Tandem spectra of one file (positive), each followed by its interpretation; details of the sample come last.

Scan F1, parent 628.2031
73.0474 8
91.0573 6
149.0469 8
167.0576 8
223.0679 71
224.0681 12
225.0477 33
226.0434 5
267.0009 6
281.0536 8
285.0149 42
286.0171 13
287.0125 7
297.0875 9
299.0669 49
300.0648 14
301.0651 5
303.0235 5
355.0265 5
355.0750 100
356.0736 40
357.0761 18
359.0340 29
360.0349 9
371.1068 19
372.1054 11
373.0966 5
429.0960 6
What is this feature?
Reads as siloxane background ion. A better scan would help confirm this. Observed at 9.3 min.

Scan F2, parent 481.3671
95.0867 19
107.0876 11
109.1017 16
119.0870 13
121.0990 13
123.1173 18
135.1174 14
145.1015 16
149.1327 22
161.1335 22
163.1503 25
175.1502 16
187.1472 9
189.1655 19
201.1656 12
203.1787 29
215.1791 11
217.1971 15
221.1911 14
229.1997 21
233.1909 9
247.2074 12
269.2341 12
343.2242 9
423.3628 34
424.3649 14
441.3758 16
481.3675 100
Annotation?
C30H50NaO3+; most likely C30H50O3 as [M+Na]+. No structure assigned. Observed at 7.6 min.
Annotated peaks: 481.3675 precursor | 441.3758 C30H49O2+ (HNaO lost) | 343.2242 C20H32NaO3+ | 247.2074 C17H27O+ | 233.1909 C16H25O+ | 221.1911 C15H25O+ | 217.1971 C16H25+ | 201.1656 C15H21+ | 189.1655 C14H21+ | 161.1335 C12H17+ | 149.1327 C11H17+ | 145.1015 C11H13+ | 135.1174 C10H15+ | 123.1173 C9H15+ | 119.0870 C9H11+ | 109.1017 C8H13+ | 95.0867 C7H11+

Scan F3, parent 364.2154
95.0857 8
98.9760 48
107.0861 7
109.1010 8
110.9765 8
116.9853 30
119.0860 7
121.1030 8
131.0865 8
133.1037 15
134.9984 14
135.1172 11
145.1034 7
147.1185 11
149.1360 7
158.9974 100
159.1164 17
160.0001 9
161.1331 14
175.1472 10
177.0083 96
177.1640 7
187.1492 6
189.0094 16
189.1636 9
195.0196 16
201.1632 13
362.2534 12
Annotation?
By mass alone: 161.1331 C12H17+, 147.1185 C11H15+, 135.1172 C10H15+, 131.0865 C10H11+, 119.0860 C9H11+, 107.0861 C8H11+, 95.0857 C7H11+. Observed at 5.8 min.

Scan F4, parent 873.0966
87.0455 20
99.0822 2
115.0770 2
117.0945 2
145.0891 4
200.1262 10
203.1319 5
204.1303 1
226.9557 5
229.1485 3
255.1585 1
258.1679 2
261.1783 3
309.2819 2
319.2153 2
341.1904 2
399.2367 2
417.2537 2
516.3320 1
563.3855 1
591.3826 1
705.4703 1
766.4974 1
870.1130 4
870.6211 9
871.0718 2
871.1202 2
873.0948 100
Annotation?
By mass alone: 115.0770 C6H11O2+, 87.0455 C4H7O2+. Observed at 10.6 min.

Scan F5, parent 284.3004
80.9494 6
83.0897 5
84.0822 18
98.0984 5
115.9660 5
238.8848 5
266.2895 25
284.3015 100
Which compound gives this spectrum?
Losses from the precursor: H2O to 266.2895. By mass alone: 84.0822 C5H10N+. Often a marker: 84.0822 (lysine or pipecolate immonium); isomers are possible. Observed at 9.6 min.

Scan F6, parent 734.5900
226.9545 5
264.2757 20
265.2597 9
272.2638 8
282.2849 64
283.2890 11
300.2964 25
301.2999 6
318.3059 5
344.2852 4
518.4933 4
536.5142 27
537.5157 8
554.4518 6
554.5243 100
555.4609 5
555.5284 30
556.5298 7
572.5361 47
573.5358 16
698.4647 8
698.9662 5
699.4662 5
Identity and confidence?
Losses from the precursor: C6H10O5 to 572.5361, C6H12O6 to 554.5243. Observed at 9.7 min.

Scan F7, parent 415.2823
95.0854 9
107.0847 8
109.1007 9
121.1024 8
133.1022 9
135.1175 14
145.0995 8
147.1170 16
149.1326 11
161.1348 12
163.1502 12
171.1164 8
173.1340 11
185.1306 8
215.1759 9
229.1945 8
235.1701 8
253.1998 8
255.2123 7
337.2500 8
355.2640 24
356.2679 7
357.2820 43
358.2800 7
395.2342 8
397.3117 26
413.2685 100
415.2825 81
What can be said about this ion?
Ion formula C24H40NaO4+; adduct and structure open. Observed at 6.4 min.

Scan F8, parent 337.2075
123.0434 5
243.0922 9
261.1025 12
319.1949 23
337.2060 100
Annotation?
Best ion formula, uncertain: C19H30ClN2O+. A better scan would help confirm this. Observed at 7.1 min.

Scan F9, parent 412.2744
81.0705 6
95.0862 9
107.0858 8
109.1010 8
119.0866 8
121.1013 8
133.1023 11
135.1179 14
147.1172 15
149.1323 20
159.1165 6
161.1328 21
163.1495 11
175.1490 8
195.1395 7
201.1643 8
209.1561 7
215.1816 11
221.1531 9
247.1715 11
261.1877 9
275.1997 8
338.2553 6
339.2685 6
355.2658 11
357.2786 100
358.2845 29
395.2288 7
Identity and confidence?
By mass alone: 163.1495 C12H19+, 161.1328 C12H17+, 147.1172 C11H15+, 135.1179 C10H15+, 133.1023 C10H13+, 121.1013 C9H13+, 119.0866 C9H11+, 107.0858 C8H11+, 95.0862 C7H11+, 81.0705 C6H9+. Observed at 6.3 min.

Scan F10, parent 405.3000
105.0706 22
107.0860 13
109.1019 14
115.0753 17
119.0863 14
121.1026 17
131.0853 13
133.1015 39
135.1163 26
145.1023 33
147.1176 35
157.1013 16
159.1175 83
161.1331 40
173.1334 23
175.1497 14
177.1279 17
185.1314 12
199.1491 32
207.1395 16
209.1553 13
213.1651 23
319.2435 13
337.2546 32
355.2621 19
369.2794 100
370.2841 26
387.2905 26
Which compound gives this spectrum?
Likely COC(=O)CCC(C)C1CCC2C3CC(=O)C4CC(O)CCC4(C)C3CCC12C or a close isomer (C25H40O4, [M+H]+). Likely class: Steroids and steroid derivatives. Observed at 6.1 min.
Annotated peaks: 387.2905 C25H39O3+ (H2O lost) | 369.2794 C25H37O2+ (2 H2O lost) | 355.2621 C24H35O2+ (CH6O2 lost) | 337.2546 C24H33O+ (CH8O3 lost) | 319.2435 C24H31+ (CH10O4 lost) | 213.1651 C16H21+ | 209.1553 C13H21O2+ | 207.1395 C13H19O2+ | 199.1491 C15H19+ | 177.1279 C12H17O+ | 175.1497 C13H19+ | 173.1334 C13H17+ | 161.1331 C12H17+ | 159.1175 C12H15+ | 157.1013 C12H13+ | 147.1176 C11H15+ | 145.1023 C11H13+ | 135.1163 C10H15+ | 133.1015 C10H13+ | 131.0853 C10H11+ | 121.1026 C9H13+ | 119.0863 C9H11+ | 115.0753 C6H11O2+ | 109.1019 C8H13+ | 107.0860 C8H11+ | 105.0706 C8H9+
Possible structures for C25H40O4 [M+H]+ (probability): COC(=O)CCC(C)C1CCC2C3C(=O)CC4CC(O)CCC4(C)C3CCC12C (0.24) | COC(=O)CCC(C)C1CCC2C3CC(=O)C4CC(O)CCC4(C)C3CCC12C (0.08) | other (0.68)

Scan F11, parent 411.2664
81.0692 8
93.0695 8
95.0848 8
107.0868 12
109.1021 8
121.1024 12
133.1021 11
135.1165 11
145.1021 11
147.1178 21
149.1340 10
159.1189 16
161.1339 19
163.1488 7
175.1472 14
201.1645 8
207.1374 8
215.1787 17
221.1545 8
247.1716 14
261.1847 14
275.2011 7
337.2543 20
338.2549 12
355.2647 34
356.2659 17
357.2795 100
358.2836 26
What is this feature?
By mass alone: 163.1488 C12H19+, 161.1339 C12H17+, 149.1340 C11H17+, 147.1178 C11H15+, 145.1021 C11H13+, 133.1021 C10H13+, 121.1024 C9H13+, 109.1021 C8H13+, 107.0868 C8H11+. Observed at 6.4 min.

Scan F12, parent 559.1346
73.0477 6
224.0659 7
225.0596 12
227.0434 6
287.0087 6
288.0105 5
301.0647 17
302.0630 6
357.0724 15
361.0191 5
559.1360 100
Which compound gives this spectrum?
Reads as siloxane background ion. A better scan would help confirm this. Observed at 8.7 min.

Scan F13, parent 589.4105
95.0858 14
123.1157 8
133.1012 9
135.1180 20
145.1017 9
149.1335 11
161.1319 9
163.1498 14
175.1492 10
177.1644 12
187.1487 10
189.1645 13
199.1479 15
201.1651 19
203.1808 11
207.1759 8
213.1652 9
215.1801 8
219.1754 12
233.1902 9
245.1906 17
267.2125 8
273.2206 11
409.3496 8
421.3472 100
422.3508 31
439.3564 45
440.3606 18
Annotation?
C35H57O7+; most likely C35H56O7 as [M+H]+. No structure assigned. Observed at 5.8 min.
Annotated peaks: 439.3564 C30H47O2+ | 421.3472 C30H45O+ | 409.3496 C29H45O+ | 273.2206 C19H29O+ | 267.2125 C20H27+ | 245.1906 C17H25O+ | 233.1902 C16H25O+ | 219.1754 C15H23O+ | 215.1801 C16H23+ | 213.1652 C16H21+ | 207.1759 C14H23O+ | 203.1808 C15H23+ | 201.1651 C15H21+ | 199.1479 C15H19+ | 189.1645 C14H21+ | 187.1487 C14H19+ | 177.1644 C13H21+ | 175.1492 C13H19+ | 163.1498 C12H19+ | 161.1319 C12H17+ | 149.1335 C11H17+ | 145.1017 C11H13+ | 135.1180 C10H15+ | 133.1012 C10H13+ | 95.0858 C7H11+

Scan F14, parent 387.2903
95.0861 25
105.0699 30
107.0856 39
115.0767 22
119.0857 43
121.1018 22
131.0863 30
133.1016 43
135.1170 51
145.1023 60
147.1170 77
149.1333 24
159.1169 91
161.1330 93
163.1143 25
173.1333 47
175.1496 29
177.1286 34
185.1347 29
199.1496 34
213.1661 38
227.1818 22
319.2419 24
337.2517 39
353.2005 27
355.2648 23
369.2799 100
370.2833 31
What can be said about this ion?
Likely COC(=O)CCC(C)C1CCC2C3C(O)C(O)C4CC(O)CCC4(C)C3CCC12C or a close isomer (C25H42O5, [M+H-2H2O]+). Observed at 5.8 min.
Annotated peaks: 369.2799 C25H37O2+ (H2O lost) | 355.2648 C24H35O2+ (CH4O lost) | 337.2517 C24H33O+ (CH6O2 lost) | 319.2419 C24H31+ (CH8O3 lost) | 227.1818 C17H23+ | 213.1661 C16H21+ | 199.1496 C15H19+ | 177.1286 C12H17O+ | 175.1496 C13H19+ | 173.1333 C13H17+ | 161.1330 C12H17+ | 159.1169 C12H15+ | 149.1333 C11H17+ | 147.1170 C11H15+ | 145.1023 C11H13+ | 135.1170 C10H15+ | 133.1016 C10H13+ | 131.0863 C10H11+ | 121.1018 C9H13+ | 119.0857 C9H11+ | 115.0767 C6H11O2+ | 107.0856 C8H11+ | 105.0699 C8H9+ | 95.0861 C7H11+
Possible structures (probability): COC(=O)CCC(C)C1CCC2C3C(O)C(O)C4CC(O)CCC4(C)C3CCC12C as [M+H-2H2O]+ (0.23) | COC(=O)CCC(C)C1CCC2C3C(O)CC4(O)CC(O)CCC4(C)C3CCC12C as [M+H-2H2O]+ (0.08) | COC(=O)CCC(C)C1CCC2C3CC(=O)C4CC(O)CCC4(C)C3CCC12C as [M+H-H2O]+ (0.04) | other (0.65)

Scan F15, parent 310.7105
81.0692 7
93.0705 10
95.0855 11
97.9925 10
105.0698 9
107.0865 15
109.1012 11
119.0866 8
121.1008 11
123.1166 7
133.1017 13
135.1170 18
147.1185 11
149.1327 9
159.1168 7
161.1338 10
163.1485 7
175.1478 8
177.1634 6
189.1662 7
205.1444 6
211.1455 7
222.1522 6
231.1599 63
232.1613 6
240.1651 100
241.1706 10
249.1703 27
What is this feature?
By mass alone: 109.1012 C8H13+, 107.0865 C8H11+, 95.0855 C7H11+, 93.0705 C7H9+. Observed at 7.6 min.

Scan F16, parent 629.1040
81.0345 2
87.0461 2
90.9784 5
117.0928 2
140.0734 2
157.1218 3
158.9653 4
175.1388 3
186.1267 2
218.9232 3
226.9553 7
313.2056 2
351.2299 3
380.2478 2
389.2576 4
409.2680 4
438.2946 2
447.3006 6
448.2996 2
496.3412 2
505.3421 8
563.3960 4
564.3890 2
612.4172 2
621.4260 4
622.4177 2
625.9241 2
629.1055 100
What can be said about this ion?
Reads as inorganic or metal-containing ion. A better scan would help confirm this. Observed at 11.0 min.

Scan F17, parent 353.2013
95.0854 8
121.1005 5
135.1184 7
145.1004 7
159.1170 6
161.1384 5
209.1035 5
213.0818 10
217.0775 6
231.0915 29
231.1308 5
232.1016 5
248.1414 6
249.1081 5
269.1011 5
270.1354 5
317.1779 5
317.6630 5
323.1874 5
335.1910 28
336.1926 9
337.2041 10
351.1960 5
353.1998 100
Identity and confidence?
Ranked ion formulas (unconfirmed): C17H29N4O2S+ 0.10. Losses from the precursor: H2O to 335.1910. By mass alone: 159.1170 C12H15+, 135.1184 C10H15+, 95.0854 C7H11+. Observed at 5.9 min.

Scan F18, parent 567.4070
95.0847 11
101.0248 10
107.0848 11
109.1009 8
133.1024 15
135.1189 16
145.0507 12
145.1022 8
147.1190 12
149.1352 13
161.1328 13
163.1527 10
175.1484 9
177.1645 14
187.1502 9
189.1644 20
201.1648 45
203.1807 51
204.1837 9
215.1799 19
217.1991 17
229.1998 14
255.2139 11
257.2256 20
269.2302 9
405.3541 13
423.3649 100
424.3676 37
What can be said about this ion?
Best ion formula, uncertain: C36H55O5+. Observed at 8.0 min.
Annotated peaks: 423.3649 C30H47O+ | 405.3541 C30H45+ | 257.2256 C19H29+ | 215.1799 C16H23+ | 203.1807 C15H23+ | 201.1648 C15H21+ | 189.1644 C14H21+ | 187.1502 C14H19+ | 177.1645 C13H21+ | 175.1484 C13H19+ | 161.1328 C12H17+ | 145.1022 C11H13+ | 145.0507 C6H9O4+ | 133.1024 C10H13+ | 109.1009 C8H13+ | 107.0848 C8H11+ | 101.0248 C4H5O3+ | 95.0847 C7H11+
Possible structures for C36H56O6 [M+H-H2O]+ (probability): CC1=C(O)C(=O)CC(OC2CC(C)(C)CC3C4=CCC5C6(C)CCC(O)C(C)(CO)C6CCC5(C)C4(C)CCC23C)O1 (0.14) | other (0.86)

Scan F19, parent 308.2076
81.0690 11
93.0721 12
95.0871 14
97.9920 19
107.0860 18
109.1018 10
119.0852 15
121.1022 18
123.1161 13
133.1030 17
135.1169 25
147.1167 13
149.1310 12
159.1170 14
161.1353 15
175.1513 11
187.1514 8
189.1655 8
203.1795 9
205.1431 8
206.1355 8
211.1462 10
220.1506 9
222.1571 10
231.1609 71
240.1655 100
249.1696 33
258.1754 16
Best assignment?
By mass alone: 159.1170 C12H15+, 135.1169 C10H15+, 121.1022 C9H13+, 107.0860 C8H11+, 95.0871 C7H11+. Observed at 7.6 min.

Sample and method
Source: Mus musculus
MS platform: maXis
Preparation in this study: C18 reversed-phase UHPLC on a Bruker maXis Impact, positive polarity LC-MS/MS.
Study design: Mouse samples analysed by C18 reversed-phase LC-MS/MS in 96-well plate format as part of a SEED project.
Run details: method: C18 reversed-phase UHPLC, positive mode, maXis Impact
Study: SEED - select analysis files
Repository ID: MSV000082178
